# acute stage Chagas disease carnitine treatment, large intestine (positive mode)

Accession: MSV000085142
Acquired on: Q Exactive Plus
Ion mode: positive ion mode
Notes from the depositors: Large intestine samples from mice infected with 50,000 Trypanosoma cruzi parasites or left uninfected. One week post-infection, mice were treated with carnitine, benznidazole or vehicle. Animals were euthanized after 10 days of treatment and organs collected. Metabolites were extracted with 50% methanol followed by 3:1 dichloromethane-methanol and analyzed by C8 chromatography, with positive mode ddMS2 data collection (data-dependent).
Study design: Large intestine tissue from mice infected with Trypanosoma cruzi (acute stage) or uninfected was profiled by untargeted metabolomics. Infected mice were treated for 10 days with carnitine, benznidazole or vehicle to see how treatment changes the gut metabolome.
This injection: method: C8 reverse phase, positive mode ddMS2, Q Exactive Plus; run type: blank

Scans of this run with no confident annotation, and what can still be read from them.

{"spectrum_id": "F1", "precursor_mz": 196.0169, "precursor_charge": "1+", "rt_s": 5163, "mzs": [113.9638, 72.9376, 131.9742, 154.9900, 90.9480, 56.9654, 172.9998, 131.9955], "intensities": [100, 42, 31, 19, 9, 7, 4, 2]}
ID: Reads as inorganic or metal-containing ion. Estimated probability 0.80.

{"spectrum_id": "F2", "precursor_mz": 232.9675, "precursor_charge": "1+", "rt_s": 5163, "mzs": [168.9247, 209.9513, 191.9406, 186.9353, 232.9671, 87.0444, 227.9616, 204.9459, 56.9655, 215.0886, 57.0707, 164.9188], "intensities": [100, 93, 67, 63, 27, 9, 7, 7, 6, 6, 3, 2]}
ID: Reads as inorganic or metal-containing ion. Estimated probability 0.80.

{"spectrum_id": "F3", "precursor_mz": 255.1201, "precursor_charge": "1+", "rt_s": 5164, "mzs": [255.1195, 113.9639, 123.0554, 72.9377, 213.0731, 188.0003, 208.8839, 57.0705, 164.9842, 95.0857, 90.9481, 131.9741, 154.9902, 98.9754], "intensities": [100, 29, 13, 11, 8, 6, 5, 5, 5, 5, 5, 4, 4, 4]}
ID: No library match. Formula: undetermined. Precursor loses C3H6 to 213.0731. Fragments with one fitting formula: 123.0554 C6H7N2O+, 95.0857 C7H11+.

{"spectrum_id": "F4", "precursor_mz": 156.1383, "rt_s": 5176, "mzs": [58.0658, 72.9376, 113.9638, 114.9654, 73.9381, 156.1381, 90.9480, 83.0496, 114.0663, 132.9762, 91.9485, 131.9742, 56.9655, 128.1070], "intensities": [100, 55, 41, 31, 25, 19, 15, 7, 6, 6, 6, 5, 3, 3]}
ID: Likely Triacetonamine, CC1(C)CC(=O)CC(C)(C)N1 (C9H17NO, [M+H]+). Much of the strong signal is not assigned to this ion.

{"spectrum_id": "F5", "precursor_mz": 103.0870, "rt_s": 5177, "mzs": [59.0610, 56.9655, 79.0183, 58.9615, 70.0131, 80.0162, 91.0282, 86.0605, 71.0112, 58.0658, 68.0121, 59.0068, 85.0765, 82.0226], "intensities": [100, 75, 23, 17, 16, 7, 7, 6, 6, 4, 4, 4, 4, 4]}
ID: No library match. Formula: undetermined. Fragments with one fitting formula: 86.0605 C4H8NO+.

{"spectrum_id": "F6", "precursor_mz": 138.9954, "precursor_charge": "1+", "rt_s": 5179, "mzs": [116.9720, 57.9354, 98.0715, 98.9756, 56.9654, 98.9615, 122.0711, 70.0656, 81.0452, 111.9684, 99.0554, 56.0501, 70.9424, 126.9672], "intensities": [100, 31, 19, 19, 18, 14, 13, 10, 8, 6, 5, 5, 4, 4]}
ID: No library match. Formula: undetermined.

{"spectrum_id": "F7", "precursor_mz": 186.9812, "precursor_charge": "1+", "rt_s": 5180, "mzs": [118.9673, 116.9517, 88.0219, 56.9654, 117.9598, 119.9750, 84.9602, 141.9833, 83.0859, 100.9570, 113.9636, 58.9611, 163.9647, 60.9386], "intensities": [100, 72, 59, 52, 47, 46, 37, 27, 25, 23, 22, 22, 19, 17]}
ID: Reads as inorganic or metal-containing ion. Estimated probability 0.80.

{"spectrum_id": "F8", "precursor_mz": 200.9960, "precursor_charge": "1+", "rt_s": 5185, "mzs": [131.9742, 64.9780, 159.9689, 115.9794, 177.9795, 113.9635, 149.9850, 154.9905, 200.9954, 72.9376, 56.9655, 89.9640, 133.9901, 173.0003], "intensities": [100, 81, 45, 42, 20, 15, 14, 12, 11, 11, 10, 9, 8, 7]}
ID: Reads as inorganic or metal-containing ion. Estimated probability 0.80.

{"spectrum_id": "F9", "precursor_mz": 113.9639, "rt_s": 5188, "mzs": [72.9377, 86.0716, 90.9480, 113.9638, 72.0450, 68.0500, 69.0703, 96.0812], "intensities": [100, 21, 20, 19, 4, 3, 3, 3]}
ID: Probably not a sample metabolite as such: iron adduct ion, FeC2H4NO+. Estimated probability 0.97.

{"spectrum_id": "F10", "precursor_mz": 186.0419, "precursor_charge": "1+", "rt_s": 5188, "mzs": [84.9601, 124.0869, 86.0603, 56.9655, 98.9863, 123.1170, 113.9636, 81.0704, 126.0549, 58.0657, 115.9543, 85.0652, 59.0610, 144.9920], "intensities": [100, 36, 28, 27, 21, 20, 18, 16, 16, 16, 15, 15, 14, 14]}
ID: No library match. Formula: undetermined. Fragments with one fitting formula: 81.0704 C6H9+.

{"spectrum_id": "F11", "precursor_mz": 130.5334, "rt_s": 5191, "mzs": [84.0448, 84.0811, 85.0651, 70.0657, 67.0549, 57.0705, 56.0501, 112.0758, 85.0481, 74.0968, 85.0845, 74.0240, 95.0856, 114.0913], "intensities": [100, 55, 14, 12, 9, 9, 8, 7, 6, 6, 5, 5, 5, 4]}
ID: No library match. Formula: undetermined.

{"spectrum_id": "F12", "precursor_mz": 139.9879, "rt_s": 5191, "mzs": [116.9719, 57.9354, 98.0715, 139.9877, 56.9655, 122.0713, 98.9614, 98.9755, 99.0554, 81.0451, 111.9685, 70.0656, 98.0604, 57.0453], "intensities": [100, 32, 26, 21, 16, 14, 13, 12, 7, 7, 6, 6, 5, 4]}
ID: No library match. Formula: undetermined.

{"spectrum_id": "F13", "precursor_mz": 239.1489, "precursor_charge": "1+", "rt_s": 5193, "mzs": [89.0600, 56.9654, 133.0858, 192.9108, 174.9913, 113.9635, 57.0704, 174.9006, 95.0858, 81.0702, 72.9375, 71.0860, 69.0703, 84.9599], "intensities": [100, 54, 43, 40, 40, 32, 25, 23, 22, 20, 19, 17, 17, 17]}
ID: Tentatively pentaethylene glycol, OCCOCCOCCOCCOCCO (C10H22O6, [M+H]+).

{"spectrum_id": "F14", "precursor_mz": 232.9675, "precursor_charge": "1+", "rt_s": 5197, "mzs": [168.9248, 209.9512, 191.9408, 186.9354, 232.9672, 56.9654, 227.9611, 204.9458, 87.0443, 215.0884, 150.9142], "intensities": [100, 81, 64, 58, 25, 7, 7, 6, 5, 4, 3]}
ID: Reads as inorganic or metal-containing ion. Estimated probability 0.80.

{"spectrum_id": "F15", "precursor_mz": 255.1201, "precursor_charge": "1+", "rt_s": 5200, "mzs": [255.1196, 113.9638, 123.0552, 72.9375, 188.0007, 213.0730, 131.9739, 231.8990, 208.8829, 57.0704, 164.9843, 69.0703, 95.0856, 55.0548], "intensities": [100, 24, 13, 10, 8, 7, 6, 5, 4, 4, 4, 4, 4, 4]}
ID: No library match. Formula: undetermined. Precursor loses C3H6 to 213.0730. Fragments with one fitting formula: 123.0552 C6H7N2O+, 95.0856 C7H11+, 69.0703 C5H9+, 57.0704 C4H9+.

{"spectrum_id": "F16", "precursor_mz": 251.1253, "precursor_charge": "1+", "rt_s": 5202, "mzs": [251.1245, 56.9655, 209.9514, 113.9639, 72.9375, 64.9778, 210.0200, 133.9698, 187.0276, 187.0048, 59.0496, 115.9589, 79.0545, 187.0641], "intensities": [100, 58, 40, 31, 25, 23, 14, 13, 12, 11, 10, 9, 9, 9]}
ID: Ion formula probably C12H20NaO4+. This spectrum alone may not be enough to confirm it. Much of the strong signal is not assigned to this ion.

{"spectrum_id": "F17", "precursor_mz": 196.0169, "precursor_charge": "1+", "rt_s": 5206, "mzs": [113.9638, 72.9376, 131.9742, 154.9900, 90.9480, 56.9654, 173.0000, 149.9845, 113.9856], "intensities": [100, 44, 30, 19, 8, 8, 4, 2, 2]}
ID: Reads as inorganic or metal-containing ion. Estimated probability 0.80.

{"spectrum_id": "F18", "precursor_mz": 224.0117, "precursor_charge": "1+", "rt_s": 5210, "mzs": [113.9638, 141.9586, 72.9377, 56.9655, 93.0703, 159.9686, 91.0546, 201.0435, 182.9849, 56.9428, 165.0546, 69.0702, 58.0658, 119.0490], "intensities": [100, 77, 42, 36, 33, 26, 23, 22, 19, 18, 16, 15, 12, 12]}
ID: Probably not a sample metabolite as such: iron adduct ion, FeC7H10N3O2+. Estimated probability 0.94.

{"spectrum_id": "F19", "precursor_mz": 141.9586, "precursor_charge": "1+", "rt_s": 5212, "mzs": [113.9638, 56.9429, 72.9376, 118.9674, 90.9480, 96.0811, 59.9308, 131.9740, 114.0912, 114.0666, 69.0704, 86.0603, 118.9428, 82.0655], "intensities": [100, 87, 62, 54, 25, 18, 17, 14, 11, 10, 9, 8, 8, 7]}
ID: Reads as inorganic or metal-containing ion. Estimated probability 0.80.

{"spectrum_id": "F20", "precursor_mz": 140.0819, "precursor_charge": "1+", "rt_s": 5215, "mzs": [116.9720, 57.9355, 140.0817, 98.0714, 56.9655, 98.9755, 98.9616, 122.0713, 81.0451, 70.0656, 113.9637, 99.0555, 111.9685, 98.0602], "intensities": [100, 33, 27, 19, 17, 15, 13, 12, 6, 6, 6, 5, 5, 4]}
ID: Likely formula C6H9N3O ([M+H]+, ion C6H10N3O+). Much of the strong signal is not assigned to this ion.

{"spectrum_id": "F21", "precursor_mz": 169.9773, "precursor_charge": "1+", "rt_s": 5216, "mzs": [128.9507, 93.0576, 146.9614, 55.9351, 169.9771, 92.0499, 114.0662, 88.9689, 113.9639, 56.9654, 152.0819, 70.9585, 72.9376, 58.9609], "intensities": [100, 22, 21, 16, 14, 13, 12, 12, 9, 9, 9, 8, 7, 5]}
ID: Probably not a sample metabolite as such: iron adduct ion, FeC4H6N2O2+. Estimated probability 0.97.

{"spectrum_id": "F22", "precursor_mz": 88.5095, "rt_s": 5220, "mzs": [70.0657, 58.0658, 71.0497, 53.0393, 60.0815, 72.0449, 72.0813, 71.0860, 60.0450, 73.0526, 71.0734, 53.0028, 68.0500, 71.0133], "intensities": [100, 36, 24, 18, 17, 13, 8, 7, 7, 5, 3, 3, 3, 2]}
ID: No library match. Formula: undetermined.

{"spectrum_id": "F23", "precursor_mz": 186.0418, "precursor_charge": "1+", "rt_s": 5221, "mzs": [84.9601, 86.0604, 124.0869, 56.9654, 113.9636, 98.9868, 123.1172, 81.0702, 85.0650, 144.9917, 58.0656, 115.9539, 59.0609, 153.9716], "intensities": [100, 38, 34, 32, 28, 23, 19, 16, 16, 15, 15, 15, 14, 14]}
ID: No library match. Formula: undetermined. Fragments with one fitting formula: 81.0702 C6H9+, 59.0609 C2H7N2+, 58.0656 C3H8N+.

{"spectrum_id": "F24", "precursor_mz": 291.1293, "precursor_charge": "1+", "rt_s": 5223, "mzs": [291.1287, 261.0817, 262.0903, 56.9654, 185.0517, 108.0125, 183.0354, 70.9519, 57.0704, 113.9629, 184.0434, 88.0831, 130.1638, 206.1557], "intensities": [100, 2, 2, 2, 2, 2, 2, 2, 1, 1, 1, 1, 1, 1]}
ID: The ion is C20H20P+.

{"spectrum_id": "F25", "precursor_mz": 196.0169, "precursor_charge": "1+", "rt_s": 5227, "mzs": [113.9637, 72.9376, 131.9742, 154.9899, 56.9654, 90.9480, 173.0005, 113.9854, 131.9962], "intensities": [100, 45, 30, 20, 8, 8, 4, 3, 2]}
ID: Reads as inorganic or metal-containing ion. Estimated probability 0.80.

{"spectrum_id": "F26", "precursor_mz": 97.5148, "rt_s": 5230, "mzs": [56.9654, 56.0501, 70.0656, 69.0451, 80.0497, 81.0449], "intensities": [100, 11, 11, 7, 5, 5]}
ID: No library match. Formula: undetermined.

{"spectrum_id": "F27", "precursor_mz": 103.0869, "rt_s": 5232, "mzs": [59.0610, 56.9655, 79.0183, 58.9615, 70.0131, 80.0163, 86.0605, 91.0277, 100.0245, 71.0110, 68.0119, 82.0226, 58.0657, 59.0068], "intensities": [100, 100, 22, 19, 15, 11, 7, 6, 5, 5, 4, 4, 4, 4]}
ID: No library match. Formula: undetermined. Fragments with one fitting formula: 86.0605 C4H8NO+.

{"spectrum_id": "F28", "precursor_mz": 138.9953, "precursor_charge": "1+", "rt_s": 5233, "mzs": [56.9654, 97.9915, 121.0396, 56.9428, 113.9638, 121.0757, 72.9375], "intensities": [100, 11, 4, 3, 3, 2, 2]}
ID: Reads as inorganic or metal-containing ion. Estimated probability 0.80.

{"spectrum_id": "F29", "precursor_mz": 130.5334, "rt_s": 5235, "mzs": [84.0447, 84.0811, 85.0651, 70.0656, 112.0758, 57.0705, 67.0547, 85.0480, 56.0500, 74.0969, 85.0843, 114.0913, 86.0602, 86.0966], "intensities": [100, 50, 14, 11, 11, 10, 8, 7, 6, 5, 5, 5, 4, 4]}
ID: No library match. Formula: undetermined.
